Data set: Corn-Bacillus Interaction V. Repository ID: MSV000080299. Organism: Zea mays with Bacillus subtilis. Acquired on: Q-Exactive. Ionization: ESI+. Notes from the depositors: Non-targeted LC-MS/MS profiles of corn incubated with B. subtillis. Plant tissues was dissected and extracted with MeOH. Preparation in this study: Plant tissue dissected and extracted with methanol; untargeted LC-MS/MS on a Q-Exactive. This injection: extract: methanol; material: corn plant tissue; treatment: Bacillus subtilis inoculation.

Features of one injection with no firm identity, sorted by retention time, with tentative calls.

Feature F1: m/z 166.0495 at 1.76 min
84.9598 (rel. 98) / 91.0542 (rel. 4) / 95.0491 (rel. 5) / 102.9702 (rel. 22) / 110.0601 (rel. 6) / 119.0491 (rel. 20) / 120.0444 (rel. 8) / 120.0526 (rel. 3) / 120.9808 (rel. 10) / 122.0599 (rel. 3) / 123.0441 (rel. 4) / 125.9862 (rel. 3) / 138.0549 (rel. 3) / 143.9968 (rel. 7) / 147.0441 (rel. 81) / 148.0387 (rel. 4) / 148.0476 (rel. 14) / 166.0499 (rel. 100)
Best ion formula, uncertain: C8H8NO3+. May be an in-source fragment. Some main peaks are unassigned, so the spectrum may be mixed.

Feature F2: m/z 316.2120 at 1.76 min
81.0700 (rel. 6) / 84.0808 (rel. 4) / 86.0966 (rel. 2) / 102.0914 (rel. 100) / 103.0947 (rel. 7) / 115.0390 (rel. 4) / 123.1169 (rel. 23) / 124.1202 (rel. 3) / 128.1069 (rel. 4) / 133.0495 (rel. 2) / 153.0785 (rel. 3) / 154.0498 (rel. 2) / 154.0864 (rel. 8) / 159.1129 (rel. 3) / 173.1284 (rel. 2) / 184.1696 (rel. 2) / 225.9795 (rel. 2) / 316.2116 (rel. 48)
Ion C16H30NO5+, likely [M+H]+ of C16H29NO5; structure open. Class: Fatty Acyls. (p = 0.90).
Chance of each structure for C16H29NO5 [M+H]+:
0.11 COC(=O)CCC(=O)OCCN1C(C)(C)CC(O)CC1(C)C
0.03 CC1(C)CC(OC(=O)CCCC(=O)O)CC(C)(C)N1CCO (in silico)
0.03 COC(=O)CCC(=O)OC1CC(C)(C)N(CCO)C(C)(C)C1 (in silico)
0.83 not listed

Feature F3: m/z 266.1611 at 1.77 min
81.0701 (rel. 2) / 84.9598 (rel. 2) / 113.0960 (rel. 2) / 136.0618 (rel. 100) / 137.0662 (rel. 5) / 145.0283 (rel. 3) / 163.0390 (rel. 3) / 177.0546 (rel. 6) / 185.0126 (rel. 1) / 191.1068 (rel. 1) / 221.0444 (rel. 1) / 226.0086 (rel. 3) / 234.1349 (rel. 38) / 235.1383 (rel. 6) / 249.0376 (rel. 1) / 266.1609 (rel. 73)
Neutral losses: CH4O to 234.1349. Best ion formula, uncertain: C12H20N5O2+. (p = 0.51)

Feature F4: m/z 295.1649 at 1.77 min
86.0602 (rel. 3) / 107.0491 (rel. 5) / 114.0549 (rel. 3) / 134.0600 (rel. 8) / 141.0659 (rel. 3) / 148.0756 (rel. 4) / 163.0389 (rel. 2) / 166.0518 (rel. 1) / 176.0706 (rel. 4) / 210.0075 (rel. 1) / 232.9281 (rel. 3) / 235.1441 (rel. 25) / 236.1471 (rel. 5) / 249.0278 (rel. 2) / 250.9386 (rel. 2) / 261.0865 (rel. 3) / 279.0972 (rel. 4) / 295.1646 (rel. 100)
Neutral losses: C2H4O2 to 235.1441. Tentatively H-Tyr-Leu-OH, CC(C)CC(NC(=O)C(N)Cc1ccc(O)cc1)C(=O)O or a related isomer (C15H22N2O4, [M+H]+). Class: Carboxylic acids and derivatives. This scan alone may not settle the call. (p = 0.64).
Chance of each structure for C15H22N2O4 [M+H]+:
0.06 H-Tyr-Leu-OH, CC(C)CC(NC(=O)C(N)Cc1ccc(O)cc1)C(=O)O
0.05 H-Tyr-Ile-OH, CCC(C)C(NC(=O)C(N)Cc1ccc(O)cc1)C(=O)O
0.03 CCCCC(NC(=O)C(N)Cc1ccc(O)cc1)C(=O)O
0.86 not listed

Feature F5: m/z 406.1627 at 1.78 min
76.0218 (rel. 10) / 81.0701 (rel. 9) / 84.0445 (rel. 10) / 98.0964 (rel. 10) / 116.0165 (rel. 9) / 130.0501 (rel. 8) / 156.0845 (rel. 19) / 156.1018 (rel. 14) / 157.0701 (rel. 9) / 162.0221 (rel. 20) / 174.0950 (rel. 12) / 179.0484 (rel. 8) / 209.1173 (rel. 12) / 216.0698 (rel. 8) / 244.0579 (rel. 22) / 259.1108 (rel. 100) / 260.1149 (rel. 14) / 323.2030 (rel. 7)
Peaks explained: 259.1108 C11H19N2O3S+, 162.0221 C5H8NO3S+, 156.1018 C8H14NO2+, 156.0845 C8H14NS+. Ion C16H28N3O7S+, likely [M+H]+ of C16H27N3O7S; structure open. Class: Carboxylic acids and derivatives. (p = 0.90).
Chance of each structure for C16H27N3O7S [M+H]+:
0.37 CCCC(CC=O)SCC(NC(=O)CCC(N)C(=O)O)C(=O)NCC(=O)O
0.63 not listed

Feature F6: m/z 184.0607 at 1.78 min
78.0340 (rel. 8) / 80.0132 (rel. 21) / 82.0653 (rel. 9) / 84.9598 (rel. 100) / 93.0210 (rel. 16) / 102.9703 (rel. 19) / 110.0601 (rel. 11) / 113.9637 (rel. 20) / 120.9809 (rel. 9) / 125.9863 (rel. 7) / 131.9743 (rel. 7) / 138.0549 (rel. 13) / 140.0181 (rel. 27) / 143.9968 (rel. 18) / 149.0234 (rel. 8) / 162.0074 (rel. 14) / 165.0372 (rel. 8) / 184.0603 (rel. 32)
Neutral losses: CH2O2 to 138.0549, C2H2O3 to 110.0601. Fragment formulas: 138.0549 C7H8NO2+, 110.0601 C6H8NO+, 82.0653 C5H8N+, 80.0132 C4H2NO+. Ion C8H10NO4+, likely [M+H]+ of C8H9NO4; structure open. Some main peaks are unassigned, so the spectrum may be mixed.

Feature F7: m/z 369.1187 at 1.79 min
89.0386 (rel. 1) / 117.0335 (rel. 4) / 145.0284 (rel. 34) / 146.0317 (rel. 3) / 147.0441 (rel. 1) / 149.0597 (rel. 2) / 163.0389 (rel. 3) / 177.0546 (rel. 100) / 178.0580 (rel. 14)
Ranked ion formulas (unconfirmed): C18H17N4O5+ (100% of fragment height). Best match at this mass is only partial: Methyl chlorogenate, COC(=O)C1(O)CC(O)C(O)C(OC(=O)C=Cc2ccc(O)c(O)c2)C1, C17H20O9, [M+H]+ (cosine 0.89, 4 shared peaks).

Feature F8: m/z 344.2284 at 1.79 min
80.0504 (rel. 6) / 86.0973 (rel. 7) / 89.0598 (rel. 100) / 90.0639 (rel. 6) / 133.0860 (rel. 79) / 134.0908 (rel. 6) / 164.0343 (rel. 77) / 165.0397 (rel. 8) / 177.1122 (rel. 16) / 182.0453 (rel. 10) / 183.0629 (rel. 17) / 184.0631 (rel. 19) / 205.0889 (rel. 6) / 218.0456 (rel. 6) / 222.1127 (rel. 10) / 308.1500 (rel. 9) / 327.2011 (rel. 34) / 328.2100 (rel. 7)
Neutral losses: NH3 to 327.2011. Main product ions: 327.2011 C14H31O8+, 133.0860 C6H13O3+, 89.0598 C4H9O2+. [M+NH4]+ of C14H30O8, probably heptaethylene glycol, OCCOCCOCCOCCOCCOCCOCCO. Class: Organooxygen compounds. (p = 0.82).
Chance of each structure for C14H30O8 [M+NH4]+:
0.82 heptaethylene glycol, OCCOCCOCCOCCOCCOCCOCCO
0.18 not listed

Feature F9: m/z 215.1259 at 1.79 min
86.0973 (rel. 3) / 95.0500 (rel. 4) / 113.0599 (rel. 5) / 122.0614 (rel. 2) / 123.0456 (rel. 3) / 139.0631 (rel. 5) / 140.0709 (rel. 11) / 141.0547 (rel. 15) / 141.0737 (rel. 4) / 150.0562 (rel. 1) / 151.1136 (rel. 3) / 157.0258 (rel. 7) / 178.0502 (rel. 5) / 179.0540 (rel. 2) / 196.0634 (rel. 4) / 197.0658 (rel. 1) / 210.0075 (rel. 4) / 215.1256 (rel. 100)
Small ions: 141.0547 C7H9O3+, 140.0709 C7H10NO2+, 86.0973 C5H12N+. Possible markers: 86.0973 (leucine or isoleucine immonium).

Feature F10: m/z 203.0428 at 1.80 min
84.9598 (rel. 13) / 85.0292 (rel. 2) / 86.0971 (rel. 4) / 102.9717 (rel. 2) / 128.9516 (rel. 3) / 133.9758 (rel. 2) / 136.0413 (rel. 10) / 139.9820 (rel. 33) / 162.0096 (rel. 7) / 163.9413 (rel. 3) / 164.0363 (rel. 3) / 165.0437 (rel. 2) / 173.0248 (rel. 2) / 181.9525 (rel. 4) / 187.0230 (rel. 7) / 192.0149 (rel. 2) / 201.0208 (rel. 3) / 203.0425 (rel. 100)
Likely inorganic or metal-containing ion. This scan alone may not settle the call. (p = 0.78)

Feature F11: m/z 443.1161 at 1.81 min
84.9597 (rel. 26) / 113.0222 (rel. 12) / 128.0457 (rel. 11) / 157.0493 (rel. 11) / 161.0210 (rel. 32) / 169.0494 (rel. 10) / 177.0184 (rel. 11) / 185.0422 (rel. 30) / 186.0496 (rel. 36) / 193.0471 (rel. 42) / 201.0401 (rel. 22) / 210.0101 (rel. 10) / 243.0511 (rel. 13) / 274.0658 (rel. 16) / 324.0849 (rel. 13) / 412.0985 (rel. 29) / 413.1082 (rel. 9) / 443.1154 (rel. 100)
Ion C17H24NaO12+, likely [M+Na]+ of C17H24O12; structure open. (p = 0.80)

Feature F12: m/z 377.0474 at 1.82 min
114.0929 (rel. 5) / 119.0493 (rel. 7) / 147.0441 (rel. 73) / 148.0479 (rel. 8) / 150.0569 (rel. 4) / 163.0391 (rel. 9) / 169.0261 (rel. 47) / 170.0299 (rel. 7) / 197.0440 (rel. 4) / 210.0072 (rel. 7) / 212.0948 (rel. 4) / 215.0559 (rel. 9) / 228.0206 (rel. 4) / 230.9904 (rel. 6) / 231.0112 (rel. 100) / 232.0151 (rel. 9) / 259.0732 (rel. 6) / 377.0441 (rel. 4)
Tentatively O=C(O)CC(O)(C(=O)O)C(OC(=O)C=Cc1ccc(O)cc1)C(=O)O (C15H14O10, [M+Na]+). (p = 0.59).
Chance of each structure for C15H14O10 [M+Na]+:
0.59 O=C(O)CC(O)(C(=O)O)C(OC(=O)C=Cc1ccc(O)cc1)C(=O)O
0.41 not listed

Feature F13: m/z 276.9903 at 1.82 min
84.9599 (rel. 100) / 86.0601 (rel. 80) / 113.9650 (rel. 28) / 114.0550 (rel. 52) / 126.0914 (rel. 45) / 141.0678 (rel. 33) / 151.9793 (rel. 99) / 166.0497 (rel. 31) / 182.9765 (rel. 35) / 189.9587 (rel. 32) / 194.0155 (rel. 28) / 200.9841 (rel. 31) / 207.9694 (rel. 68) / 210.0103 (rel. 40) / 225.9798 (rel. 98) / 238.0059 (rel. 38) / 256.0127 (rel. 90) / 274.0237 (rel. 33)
Probably not a sample metabolite as such: calcium adduct ion, CaC7H10N2O5Cl+. (p = 0.61)

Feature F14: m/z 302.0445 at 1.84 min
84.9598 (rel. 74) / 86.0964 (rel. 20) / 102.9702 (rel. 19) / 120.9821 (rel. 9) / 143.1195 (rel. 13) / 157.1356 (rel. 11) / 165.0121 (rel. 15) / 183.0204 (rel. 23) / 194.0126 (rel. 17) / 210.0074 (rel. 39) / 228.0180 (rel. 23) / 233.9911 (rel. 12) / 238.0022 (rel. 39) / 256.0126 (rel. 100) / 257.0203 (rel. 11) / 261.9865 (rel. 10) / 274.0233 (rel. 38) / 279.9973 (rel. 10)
Probably not a sample metabolite as such: calcium adduct ion, CaC12H15O5Na+. (p = 0.56)

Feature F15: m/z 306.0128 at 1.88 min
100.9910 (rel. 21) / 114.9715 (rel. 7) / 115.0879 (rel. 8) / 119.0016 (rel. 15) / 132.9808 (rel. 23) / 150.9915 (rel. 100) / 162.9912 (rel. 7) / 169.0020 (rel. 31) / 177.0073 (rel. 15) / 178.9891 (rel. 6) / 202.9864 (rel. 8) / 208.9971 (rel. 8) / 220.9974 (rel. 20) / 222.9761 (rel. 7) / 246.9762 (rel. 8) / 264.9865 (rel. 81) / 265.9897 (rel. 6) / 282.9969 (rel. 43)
Probably not a sample metabolite as such: iron adduct ion, FeC6H15N2O7Na+. (p = 0.83)

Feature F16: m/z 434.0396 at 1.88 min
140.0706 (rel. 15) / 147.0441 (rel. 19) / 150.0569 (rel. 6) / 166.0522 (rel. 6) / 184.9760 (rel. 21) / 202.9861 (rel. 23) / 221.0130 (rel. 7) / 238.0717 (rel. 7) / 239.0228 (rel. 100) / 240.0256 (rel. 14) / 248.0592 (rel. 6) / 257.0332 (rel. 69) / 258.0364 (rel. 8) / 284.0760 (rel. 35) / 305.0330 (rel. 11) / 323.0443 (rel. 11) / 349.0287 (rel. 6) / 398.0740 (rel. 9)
Small ions: 140.0706 C7H10NO2+. Ranked ion formulas (unconfirmed): C15H16NO12S+ (90% of fragment height).

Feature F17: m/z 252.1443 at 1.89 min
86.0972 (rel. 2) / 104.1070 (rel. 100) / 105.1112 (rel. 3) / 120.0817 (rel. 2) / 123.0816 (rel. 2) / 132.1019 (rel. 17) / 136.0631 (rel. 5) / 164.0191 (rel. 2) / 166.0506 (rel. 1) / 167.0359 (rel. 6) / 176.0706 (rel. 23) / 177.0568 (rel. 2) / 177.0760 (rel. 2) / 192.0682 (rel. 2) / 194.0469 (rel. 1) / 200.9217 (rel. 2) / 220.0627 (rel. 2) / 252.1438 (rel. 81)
Best ion formula, uncertain: C10H22NO6+. Another ion of the same compound would help confirm this. (p = 0.50)

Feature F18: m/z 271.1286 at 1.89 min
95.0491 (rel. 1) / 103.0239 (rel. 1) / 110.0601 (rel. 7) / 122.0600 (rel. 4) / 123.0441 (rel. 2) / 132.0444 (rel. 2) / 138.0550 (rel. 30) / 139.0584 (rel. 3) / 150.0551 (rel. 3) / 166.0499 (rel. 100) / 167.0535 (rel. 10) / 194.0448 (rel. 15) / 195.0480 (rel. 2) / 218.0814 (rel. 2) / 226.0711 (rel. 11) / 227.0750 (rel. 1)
Neutral losses: C2H7N to 226.0711. Best ion formula, uncertain: C12H19N2O5+. (p = 0.52).
Chance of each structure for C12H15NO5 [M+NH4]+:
0.11 CCOC1Oc2cc(OC)ccc2N(OC)C1=O (in silico)
0.89 not listed

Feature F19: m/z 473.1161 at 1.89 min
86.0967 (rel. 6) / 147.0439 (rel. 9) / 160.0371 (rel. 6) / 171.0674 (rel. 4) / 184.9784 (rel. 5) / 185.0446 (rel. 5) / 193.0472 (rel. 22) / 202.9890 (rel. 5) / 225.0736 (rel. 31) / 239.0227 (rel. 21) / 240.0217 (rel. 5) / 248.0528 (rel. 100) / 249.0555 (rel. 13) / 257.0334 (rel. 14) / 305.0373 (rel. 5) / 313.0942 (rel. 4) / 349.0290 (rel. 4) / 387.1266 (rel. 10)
Main product ions: 248.0528 C10H11NNaO5+, 225.0736 C9H14NaO5+, 193.0472 C8H10NaO4+, 160.0371 C7H7NNaO2+, 147.0439 C9H7O2+, 86.0967 C5H12N+. Best ion formula, uncertain: C20H22N2NaO10+. (p = 0.57)

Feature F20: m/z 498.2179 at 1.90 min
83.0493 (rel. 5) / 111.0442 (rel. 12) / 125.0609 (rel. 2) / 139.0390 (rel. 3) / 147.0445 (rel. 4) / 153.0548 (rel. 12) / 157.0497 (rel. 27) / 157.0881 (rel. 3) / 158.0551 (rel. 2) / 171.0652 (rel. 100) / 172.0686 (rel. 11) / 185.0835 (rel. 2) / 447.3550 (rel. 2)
Ion C20H36NO13+, likely [M+NH4]+ of C20H32O13; structure open. (p = 0.83)

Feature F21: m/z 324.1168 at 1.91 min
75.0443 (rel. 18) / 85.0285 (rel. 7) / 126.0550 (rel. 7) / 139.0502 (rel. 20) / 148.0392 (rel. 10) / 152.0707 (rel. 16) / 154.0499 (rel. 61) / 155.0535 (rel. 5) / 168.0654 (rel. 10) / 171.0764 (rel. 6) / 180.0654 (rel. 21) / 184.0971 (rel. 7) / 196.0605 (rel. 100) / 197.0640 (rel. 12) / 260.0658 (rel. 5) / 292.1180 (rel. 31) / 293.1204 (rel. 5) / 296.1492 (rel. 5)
Small ions: 171.0764 C7H11N2O3+, 154.0499 C7H8NO3+, 152.0707 C8H10NO2+, 139.0502 C6H7N2O2+, 126.0550 C6H8NO2+, 85.0285 C4H5O2+, 75.0443 C3H7O2+.

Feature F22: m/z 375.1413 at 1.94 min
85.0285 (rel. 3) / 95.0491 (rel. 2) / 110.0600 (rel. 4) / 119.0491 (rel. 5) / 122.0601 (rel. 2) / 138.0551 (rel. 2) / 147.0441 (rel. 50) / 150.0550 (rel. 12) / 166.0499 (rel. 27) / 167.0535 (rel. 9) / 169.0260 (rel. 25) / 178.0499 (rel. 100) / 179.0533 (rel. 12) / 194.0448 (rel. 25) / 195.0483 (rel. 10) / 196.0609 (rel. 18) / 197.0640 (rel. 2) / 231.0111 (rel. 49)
Tentatively HMBOA + O-Hex, COc1ccc2c(c1)OC(OC1OC(CO)C(O)C(O)C1O)C(=O)N2 or a related isomer (C15H19NO9, [M+NH4]+). (p = 0.68).
Chance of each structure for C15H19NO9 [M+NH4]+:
0.68 HMBOA + O-Hex, COc1ccc2c(c1)OC(OC1OC(CO)C(O)C(O)C1O)C(=O)N2
0.05 CON1C(=O)C(OC2OC(CO)C(O)C(O)C2O)Oc2ccccc21
0.04 COc1ccc2c(c1)OC(C1OC(CO)C(O)C(O)C1O)C(=O)N2O
0.23 not listed

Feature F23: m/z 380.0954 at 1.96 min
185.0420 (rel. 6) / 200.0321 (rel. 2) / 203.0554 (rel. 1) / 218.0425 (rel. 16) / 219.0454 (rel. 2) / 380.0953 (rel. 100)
Neutral losses: C6H10O5 to 218.0425, C6H12O6 to 200.0321. Main product ions: 218.0425 C9H9NNaO4+, 200.0321 C9H7NNaO3+, 185.0420 C6H10NaO5+. [M+Na]+ of C15H19NO9; probably HMBOA + O-Hex, COc1ccc2c(c1)OC(OC1OC(CO)C(O)C(O)C1O)C(=O)N2 or a near isomer. (p = 0.70).
Chance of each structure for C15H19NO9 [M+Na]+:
0.70 HMBOA + O-Hex, COc1ccc2c(c1)OC(OC1OC(CO)C(O)C(O)C1O)C(=O)N2
0.08 cyclo-dopa 5-O-glucoside, O=C(O)C1Cc2cc(OC3OC(CO)C(O)C(O)C3O)c(O)cc2N1
0.03 O=C1Nc2ccc(CO)cc2OC1OC1OC(CO)C(O)C(O)C1O
0.19 not listed

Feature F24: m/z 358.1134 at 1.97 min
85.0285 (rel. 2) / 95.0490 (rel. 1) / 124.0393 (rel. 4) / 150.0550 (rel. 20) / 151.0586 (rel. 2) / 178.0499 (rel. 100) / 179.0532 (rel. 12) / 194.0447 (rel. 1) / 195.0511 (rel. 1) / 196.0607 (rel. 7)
Neutral losses: C6H12O6 to 178.0499. Fragments: 196.0607 C9H10NO4+, 178.0499 C9H8NO3+, 150.0550 C8H8NO2+. [M+H]+ of C15H19NO9; probably HMBOA + O-Hex, COc1ccc2c(c1)OC(OC1OC(CO)C(O)C(O)C1O)C(=O)N2 or a near isomer. (p = 0.75).
Chance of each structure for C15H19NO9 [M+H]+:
0.75 HMBOA + O-Hex, COc1ccc2c(c1)OC(OC1OC(CO)C(O)C(O)C1O)C(=O)N2
0.03 COc1ccc2c(c1)OC(C1OC(CO)C(O)C(O)C1O)C(=O)N2O
0.22 not listed

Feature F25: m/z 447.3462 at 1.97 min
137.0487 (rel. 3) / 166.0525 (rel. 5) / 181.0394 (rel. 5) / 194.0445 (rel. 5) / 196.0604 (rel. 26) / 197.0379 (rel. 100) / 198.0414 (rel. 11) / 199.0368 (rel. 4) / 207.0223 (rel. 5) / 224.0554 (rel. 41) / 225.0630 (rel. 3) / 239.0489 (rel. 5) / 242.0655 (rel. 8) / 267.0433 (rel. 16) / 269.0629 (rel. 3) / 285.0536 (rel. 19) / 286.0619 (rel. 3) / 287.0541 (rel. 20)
Best ion formula, uncertain: C28H47O4+. This scan alone may not settle the call. Some main peaks are unassigned, so the spectrum may be mixed.
